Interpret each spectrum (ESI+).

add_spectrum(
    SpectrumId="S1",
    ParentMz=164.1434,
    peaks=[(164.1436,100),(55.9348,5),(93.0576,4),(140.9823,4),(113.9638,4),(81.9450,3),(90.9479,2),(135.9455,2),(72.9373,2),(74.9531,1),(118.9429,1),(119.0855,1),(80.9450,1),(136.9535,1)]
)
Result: Tentative composition C11H18N+. This spectrum alone may not be enough to confirm it.

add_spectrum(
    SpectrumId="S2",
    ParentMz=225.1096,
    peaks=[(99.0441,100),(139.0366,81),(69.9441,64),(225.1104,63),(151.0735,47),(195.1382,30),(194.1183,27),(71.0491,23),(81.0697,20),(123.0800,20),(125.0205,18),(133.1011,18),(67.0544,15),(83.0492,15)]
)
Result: Tentative composition C10H18NaO4+. Confidence 0.72.
Fragment ions: m/z 67.0544 C5H7+; m/z 71.0491 C4H7O+; m/z 81.0697 C6H9+; m/z 83.0492 C5H7O+; m/z 99.0441 C5H7O2+; m/z 123.0800 C8H11O+; m/z 125.0205 C4H6NaO3+; m/z 133.1011 C10H13+ (H5NaO4 lost); m/z 139.0366 C5H8NaO3+ (C5H10O lost); m/z 151.0735 C7H12NaO2+ (C3H6O2 lost); m/z 225.1104 precursor

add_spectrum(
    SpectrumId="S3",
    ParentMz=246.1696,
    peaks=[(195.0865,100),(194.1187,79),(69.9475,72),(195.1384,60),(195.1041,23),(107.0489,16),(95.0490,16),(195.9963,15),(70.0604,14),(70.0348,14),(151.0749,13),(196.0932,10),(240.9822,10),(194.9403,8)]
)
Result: Tentative composition C12H24NO4+. This spectrum alone may not be enough to confirm it. Some main peaks are unassigned, so the spectrum may be mixed.

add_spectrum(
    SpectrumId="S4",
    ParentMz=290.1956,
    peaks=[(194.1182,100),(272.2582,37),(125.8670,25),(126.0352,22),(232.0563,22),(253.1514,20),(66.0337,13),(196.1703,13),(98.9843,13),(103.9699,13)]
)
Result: Tentative composition C14H28NO5+.
